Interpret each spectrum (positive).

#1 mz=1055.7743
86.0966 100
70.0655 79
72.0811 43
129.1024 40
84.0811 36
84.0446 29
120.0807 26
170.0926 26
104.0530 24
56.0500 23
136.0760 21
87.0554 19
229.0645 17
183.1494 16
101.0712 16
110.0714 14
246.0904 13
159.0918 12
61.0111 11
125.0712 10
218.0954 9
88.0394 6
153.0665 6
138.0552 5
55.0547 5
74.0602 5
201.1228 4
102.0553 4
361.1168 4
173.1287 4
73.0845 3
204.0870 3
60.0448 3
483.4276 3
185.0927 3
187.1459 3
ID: Fragments with one fitting formula: 170.0926 C7H12N3O2+, 159.0918 C10H11N2+, 153.0665 C7H9N2O2+, 138.0552 C7H8NO2+, 136.0760 C8H10NO+, 129.1024 C6H13N2O+, 125.0712 C6H9N2O+, 120.0807 C8H10N+, 110.0714 C5H8N3+, 101.0712 C4H9N2O+, 88.0394 C3H6NO2+, 87.0554 C3H7N2O+, 86.0966 C5H12N+, 84.0811 C5H10N+, 84.0446 C4H6NO+, 72.0811 C4H10N+, 70.0655 C4H8N+, 56.0500 C3H6N+, 55.0547 C4H7+. Commonly read as 136.0760 (tyrosine immonium), 120.0807 (phenylalanine immonium), 86.0966 (leucine or isoleucine immonium), though other structures fit. No confident formula. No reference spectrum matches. It comes off at 4.9 min.

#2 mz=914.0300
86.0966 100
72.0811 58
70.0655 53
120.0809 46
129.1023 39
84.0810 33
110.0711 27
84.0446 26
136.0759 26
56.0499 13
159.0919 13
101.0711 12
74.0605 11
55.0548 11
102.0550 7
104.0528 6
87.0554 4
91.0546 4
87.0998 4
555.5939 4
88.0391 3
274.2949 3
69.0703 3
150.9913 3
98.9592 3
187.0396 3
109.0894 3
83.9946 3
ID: Fragments with one fitting formula: 159.0919 C10H11N2+, 136.0759 C8H10NO+, 129.1023 C6H13N2O+, 120.0809 C8H10N+, 110.0711 C5H8N3+, 102.0550 C4H8NO2+, 101.0711 C4H9N2O+, 86.0966 C5H12N+, 84.0810 C5H10N+, 84.0446 C4H6NO+, 74.0605 C3H8NO+, 72.0811 C4H10N+, 70.0655 C4H8N+, 56.0499 C3H6N+, 55.0548 C4H7+. Commonly read as 136.0759 (tyrosine immonium), 120.0809 (phenylalanine immonium), 110.0711 (histidine immonium), though other structures fit. No confident formula. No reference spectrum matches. It comes off at 4.9 min.

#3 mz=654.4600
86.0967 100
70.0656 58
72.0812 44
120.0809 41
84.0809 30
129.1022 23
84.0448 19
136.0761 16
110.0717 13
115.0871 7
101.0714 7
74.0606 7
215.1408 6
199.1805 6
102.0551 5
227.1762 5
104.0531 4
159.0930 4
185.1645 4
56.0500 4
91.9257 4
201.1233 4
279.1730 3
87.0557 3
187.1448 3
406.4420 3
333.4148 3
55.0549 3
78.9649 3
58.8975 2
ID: Fragments with one fitting formula: 136.0761 C8H10NO+, 129.1022 C6H13N2O+, 120.0809 C8H10N+, 115.0871 C5H11N2O+, 101.0714 C4H9N2O+, 86.0967 C5H12N+, 84.0809 C5H10N+, 84.0448 C4H6NO+, 74.0606 C3H8NO+, 72.0812 C4H10N+, 70.0656 C4H8N+. Commonly read as 136.0761 (tyrosine immonium), 120.0809 (phenylalanine immonium), 86.0967 (leucine or isoleucine immonium), though other structures fit. No confident formula. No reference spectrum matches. It comes off at 4.3 min.

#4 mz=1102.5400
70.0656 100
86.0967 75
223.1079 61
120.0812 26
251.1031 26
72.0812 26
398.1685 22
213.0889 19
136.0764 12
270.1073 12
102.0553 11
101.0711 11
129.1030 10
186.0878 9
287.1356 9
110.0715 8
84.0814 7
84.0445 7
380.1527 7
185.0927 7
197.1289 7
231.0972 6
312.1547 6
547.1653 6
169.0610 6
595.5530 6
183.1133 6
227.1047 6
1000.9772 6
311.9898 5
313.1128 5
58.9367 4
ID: Fragments with one fitting formula: 169.0610 C7H9N2O3+, 136.0764 C8H10NO+, 129.1030 C6H13N2O+, 120.0812 C8H10N+, 110.0715 C5H8N3+, 102.0553 C4H8NO2+, 101.0711 C4H9N2O+, 86.0967 C5H12N+, 84.0814 C5H10N+, 84.0445 C4H6NO+, 72.0812 C4H10N+, 70.0656 C4H8N+. Commonly read as 120.0812 (phenylalanine immonium), 86.0967 (leucine or isoleucine immonium), 70.0656 (proline immonium), though other structures fit. No confident formula. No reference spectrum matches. It comes off at 3.7 min.

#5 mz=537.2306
132.0770 100 (C4H10N3O2+)
226.0830 78 (C9H12N3O4+)
243.1090 76 (C9H15N4O4+)
87.0557 54 (C3H7N2O+)
84.0446 45 (C4H6NO+)
120.0809 43 (C8H10N+)
86.0966 33 (C5H12N+)
209.0557 32 (C9H9N2O4+)
166.0870 29 (C9H12NO2+)
70.0656 27 (C4H8N+)
115.0504 27 (C4H7N2O2+)
102.0552 25 (C4H8NO2+)
72.0812 23 (C4H10N+)
84.0813 17 (C5H10N+)
372.1527 14 (C14H22N5O7+ (C9H11NO2 lost))
110.0715 14 (C5H8N3+)
277.1187 11 (C14H17N2O4+)
129.0661 10 (C5H9N2O2+)
133.0607 10 (C4H9N2O3+)
129.1024 9 (C6H13N2O+)
181.0618 8 (C8H9N2O3+)
355.1263 8 (C14H19N4O7+ (C9H14N2O2 lost))
184.0715 8 (C7H10N3O3+)
136.0760 8 (C8H10NO+)
305.1354 7
70.0293 7 (C3H4NO+)
98.0237 7 (C4H4NO2+)
105.0189 7
348.6586 7
234.9303 6
348.7134 6
101.0712 6 (C4H9N2O+)
54.9016 4
ID: C23H33N6O9+; most likely C23H32N6O9 as [M+H]+. No structure assigned. A better scan would help confirm this. Estimated probability 0.84. It comes off at 1.4 min.

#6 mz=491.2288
86.0966 100 (C5H12N+)
72.0810 20 (C4H10N+)
129.1027 19 (C6H13N2O+)
84.0809 19 (C5H10N+)
231.0982 18
70.0655 16 (C4H8N+)
102.0550 11 (C4H8NO2+)
104.0528 11 (C4H10NS+)
74.0604 11 (C3H8NO+)
110.0716 10 (C5H8N3+)
84.0446 10 (C4H6NO+)
87.0557 10 (C3H7N2O+)
215.1402 9 (C10H19N2O3+)
147.1134 9 (C6H15N2O2+)
228.1350 9 (C10H18N3O3+)
264.1015 8
343.1636 7
159.1132 5 (C7H15N2O2+)
213.0866 5 (C9H13N2O4+)
130.0501 4 (C5H8NO3+)
157.1340 4 (C8H17N2O+)
183.1129 4 (C9H15N2O2+)
87.1002 4
323.2088 4 (C16H27N4O3+ (C3H8N2O4S lost))
60.0449 4 (C2H6NO+)
211.1079 4
130.0863 4
56.0500 4
187.1077 4
159.0771 4
148.0609 4
88.0392 4
122.0276 4
147.0766 4
204.0981 3
120.0811 3
ID: C19H35N6O7S+; most likely C19H34N6O7S as [M+H]+. No structure assigned. A better scan would help confirm this. Estimated probability 0.79. It comes off at 0.7 min.
Ranked candidates for C19H34N6O7S [M+H]+: CSCCC(NC(=O)CNC(=O)C(N)C(C)C)C(=O)NCC(=O)NC(CCC(N)=O)C(=O)O (0.09); CSCCC(NC(=O)C(NC(=O)CN)C(C)C)C(=O)NCC(=O)NC(CCC(N)=O)C(=O)O (in silico) (0.05); other (0.86)

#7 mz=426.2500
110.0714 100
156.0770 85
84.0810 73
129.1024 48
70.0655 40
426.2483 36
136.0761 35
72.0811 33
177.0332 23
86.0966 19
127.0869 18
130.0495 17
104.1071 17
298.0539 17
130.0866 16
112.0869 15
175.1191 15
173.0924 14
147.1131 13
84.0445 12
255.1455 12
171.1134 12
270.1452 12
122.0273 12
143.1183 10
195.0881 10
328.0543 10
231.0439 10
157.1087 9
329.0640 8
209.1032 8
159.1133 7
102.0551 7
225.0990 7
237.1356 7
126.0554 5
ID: Ranked ion formulas (unconfirmed): C23H32N5O3+ 0.67. Top candidate: [M+H]+ of C23H31N5O3. Under C23H32N5O3+: assigned ions: 255.1455 C11H19N4O3+, 237.1356 C11H17N4O2+, 225.0990 C9H13N4O3+, 209.1032 C9H13N4O2+, 195.0881 C8H11N4O2+, 175.1191 C6H15N4O2+, 173.0924 C7H13N2O3+, 171.1134 C8H15N2O2+, 159.1133 C7H15N2O2+, 157.1087 C6H13N4O+, 156.0770 C6H10N3O2+, 147.1131 C6H15N2O2+, 143.1183 C7H15N2O+, 136.0761 C8H10NO+, 130.0866 C6H12NO2+, 130.0495 C5H8NO3+, 129.1024 C6H13N2O+, 127.0869 C6H11N2O+, 126.0554 C6H8NO2+, 112.0869 C5H10N3+, 110.0714 C5H8N3+, 104.1071 C5H14NO+, 102.0551 C4H8NO2+, 86.0966 C5H12N+, 84.0810 C5H10N+, 84.0445 C4H6NO+, 72.0811 C4H10N+, 70.0655 C4H8N+. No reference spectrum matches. It comes off at 0.3 min.

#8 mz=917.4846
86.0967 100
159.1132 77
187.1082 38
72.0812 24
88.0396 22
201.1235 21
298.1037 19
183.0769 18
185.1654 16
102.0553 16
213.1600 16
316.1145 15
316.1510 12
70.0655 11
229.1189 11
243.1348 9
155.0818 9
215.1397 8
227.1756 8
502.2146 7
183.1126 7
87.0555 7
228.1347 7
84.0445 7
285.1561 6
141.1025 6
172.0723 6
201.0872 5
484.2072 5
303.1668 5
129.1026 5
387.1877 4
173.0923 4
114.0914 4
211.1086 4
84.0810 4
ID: Fragments with one fitting formula: 159.1132 C7H15N2O2+, 155.0818 C7H11N2O2+, 141.1025 C7H13N2O+, 102.0553 C4H8NO2+, 88.0396 C3H6NO2+, 87.0555 C3H7N2O+, 86.0967 C5H12N+, 84.0445 C4H6NO+, 72.0812 C4H10N+, 70.0655 C4H8N+. Commonly read as 86.0967 (leucine or isoleucine immonium), though other structures fit. No confident formula. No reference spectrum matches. It comes off at 3.0 min.

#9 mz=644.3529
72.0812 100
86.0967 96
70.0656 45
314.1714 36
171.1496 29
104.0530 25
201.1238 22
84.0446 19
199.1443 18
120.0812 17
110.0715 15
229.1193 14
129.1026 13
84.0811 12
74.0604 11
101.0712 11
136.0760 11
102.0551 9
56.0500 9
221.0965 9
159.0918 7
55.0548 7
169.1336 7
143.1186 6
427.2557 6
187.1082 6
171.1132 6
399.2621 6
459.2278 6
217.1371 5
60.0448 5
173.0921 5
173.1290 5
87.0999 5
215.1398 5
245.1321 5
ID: Fragments with one fitting formula: 173.0921 C7H13N2O3+, 171.1496 C9H19N2O+, 171.1132 C8H15N2O2+, 159.0918 C10H11N2+, 143.1186 C7H15N2O+, 136.0760 C8H10NO+, 129.1026 C6H13N2O+, 120.0812 C8H10N+, 110.0715 C5H8N3+, 102.0551 C4H8NO2+, 101.0712 C4H9N2O+, 86.0967 C5H12N+, 84.0811 C5H10N+, 84.0446 C4H6NO+, 74.0604 C3H8NO+, 72.0812 C4H10N+, 70.0656 C4H8N+, 60.0448 C2H6NO+, 56.0500 C3H6N+, 55.0548 C4H7+. Commonly read as 120.0812 (phenylalanine immonium), 110.0715 (histidine immonium), 86.0967 (leucine or isoleucine immonium), though other structures fit. No confident formula. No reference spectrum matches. It comes off at 3.0 min.

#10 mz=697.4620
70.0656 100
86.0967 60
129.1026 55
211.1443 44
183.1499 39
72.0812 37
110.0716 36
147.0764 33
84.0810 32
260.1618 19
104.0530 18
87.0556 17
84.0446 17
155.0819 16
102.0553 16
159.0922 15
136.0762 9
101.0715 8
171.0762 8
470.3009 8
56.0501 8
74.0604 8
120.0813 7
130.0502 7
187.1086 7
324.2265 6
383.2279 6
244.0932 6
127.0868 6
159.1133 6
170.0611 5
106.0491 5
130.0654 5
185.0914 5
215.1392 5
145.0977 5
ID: Fragments with one fitting formula: 171.0762 C7H11N2O3+, 159.1133 C7H15N2O2+, 159.0922 C10H11N2+, 155.0819 C7H11N2O2+, 147.0764 C5H11N2O3+, 136.0762 C8H10NO+, 130.0502 C5H8NO3+, 129.1026 C6H13N2O+, 127.0868 C6H11N2O+, 120.0813 C8H10N+, 110.0716 C5H8N3+, 102.0553 C4H8NO2+, 101.0715 C4H9N2O+, 87.0556 C3H7N2O+, 86.0967 C5H12N+, 84.0810 C5H10N+, 84.0446 C4H6NO+, 74.0604 C3H8NO+, 72.0812 C4H10N+, 70.0656 C4H8N+, 56.0501 C3H6N+. Commonly read as 110.0716 (histidine immonium), 86.0967 (leucine or isoleucine immonium), 84.0810 (lysine or pipecolate immonium), though other structures fit. Ranked ion formulas (unconfirmed): C37H65N2O10+ 0.15. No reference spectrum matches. It comes off at 2.5 min.

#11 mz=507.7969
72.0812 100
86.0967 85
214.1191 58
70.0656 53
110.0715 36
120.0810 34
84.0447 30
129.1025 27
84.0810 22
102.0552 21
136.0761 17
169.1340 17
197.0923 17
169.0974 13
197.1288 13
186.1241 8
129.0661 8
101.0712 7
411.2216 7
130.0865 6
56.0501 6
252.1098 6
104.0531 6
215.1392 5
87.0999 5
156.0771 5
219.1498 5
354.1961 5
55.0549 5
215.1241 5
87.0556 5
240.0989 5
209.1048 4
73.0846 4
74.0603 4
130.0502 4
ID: Fragments with one fitting formula: 169.1340 C9H17N2O+, 169.0974 C8H13N2O2+, 156.0771 C6H10N3O2+, 136.0761 C8H10NO+, 130.0865 C6H12NO2+, 129.1025 C6H13N2O+, 129.0661 C5H9N2O2+, 120.0810 C8H10N+, 110.0715 C5H8N3+, 102.0552 C4H8NO2+, 101.0712 C4H9N2O+, 86.0967 C5H12N+, 84.0810 C5H10N+, 84.0447 C4H6NO+, 72.0812 C4H10N+, 70.0656 C4H8N+, 56.0501 C3H6N+. Commonly read as 136.0761 (tyrosine immonium), 120.0810 (phenylalanine immonium), 110.0715 (histidine immonium), though other structures fit. No confident formula. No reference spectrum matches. It comes off at 2.8 min.

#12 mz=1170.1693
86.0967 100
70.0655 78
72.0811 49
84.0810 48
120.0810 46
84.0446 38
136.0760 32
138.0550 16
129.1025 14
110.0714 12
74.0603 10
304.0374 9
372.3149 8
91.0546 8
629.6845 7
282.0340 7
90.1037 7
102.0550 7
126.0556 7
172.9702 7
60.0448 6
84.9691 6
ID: Fragments with one fitting formula: 138.0550 C7H8NO2+, 136.0760 C8H10NO+, 129.1025 C6H13N2O+, 126.0556 C6H8NO2+, 120.0810 C8H10N+, 110.0714 C5H8N3+, 102.0550 C4H8NO2+, 91.0546 C7H7+, 86.0967 C5H12N+, 84.0810 C5H10N+, 84.0446 C4H6NO+, 74.0603 C3H8NO+, 72.0811 C4H10N+, 70.0655 C4H8N+, 60.0448 C2H6NO+. Commonly read as 136.0760 (tyrosine immonium), 120.0810 (phenylalanine immonium), 86.0967 (leucine or isoleucine immonium), though other structures fit. No confident formula. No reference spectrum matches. It comes off at 4.9 min.

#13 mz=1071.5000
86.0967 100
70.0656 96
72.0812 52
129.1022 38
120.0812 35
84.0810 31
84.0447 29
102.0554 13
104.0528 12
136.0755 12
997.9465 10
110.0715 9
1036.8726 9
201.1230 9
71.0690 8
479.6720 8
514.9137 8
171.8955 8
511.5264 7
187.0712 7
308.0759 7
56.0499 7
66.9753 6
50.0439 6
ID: Fragments with one fitting formula: 120.0812 C8H10N+, 110.0715 C5H8N3+, 102.0554 C4H8NO2+, 86.0967 C5H12N+, 84.0810 C5H10N+, 84.0447 C4H6NO+, 72.0812 C4H10N+, 70.0656 C4H8N+, 56.0499 C3H6N+. Commonly read as 120.0812 (phenylalanine immonium), 86.0967 (leucine or isoleucine immonium), 84.0810 (lysine or pipecolate immonium), though other structures fit. No confident formula. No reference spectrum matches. It comes off at 3.7 min.

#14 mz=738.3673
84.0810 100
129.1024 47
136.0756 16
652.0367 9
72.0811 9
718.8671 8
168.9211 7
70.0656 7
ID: Fragments with one fitting formula: 129.1024 C6H13N2O+, 84.0810 C5H10N+, 72.0811 C4H10N+, 70.0656 C4H8N+. Commonly read as 84.0810 (lysine or pipecolate immonium), though other structures fit. No confident formula. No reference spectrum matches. It comes off at 0.8 min.

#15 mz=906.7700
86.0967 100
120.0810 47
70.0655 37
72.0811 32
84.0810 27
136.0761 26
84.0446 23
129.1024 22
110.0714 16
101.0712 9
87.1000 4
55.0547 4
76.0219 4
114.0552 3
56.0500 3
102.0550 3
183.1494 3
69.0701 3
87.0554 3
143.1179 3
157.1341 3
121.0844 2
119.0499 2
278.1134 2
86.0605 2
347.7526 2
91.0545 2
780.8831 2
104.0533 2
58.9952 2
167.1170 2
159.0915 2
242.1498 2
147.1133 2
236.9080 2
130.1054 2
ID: Fragments with one fitting formula: 136.0761 C8H10NO+, 129.1024 C6H13N2O+, 120.0810 C8H10N+, 110.0714 C5H8N3+, 101.0712 C4H9N2O+, 86.0967 C5H12N+, 84.0810 C5H10N+, 84.0446 C4H6NO+, 72.0811 C4H10N+, 70.0655 C4H8N+. Commonly read as 136.0761 (tyrosine immonium), 120.0810 (phenylalanine immonium), 110.0714 (histidine immonium), though other structures fit. No confident formula. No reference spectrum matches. It comes off at 5.4 min.

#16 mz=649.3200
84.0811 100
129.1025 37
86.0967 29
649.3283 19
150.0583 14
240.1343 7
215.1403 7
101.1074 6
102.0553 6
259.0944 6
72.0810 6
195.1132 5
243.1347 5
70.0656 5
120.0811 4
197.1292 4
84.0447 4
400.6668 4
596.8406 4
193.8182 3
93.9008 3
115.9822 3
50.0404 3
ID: Fragments with one fitting formula: 129.1025 C6H13N2O+, 102.0553 C4H8NO2+, 101.1074 C5H13N2+, 86.0967 C5H12N+, 84.0811 C5H10N+, 72.0810 C4H10N+. Commonly read as 86.0967 (leucine or isoleucine immonium), 84.0811 (lysine or pipecolate immonium), though other structures fit. No confident formula. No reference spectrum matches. It comes off at 1.9 min.

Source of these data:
Organism: Mus musculus
Instrument: Q Exactive
Sample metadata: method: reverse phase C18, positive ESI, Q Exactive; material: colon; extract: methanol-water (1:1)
Data set: ABX 3D Mouse Plates 1-16
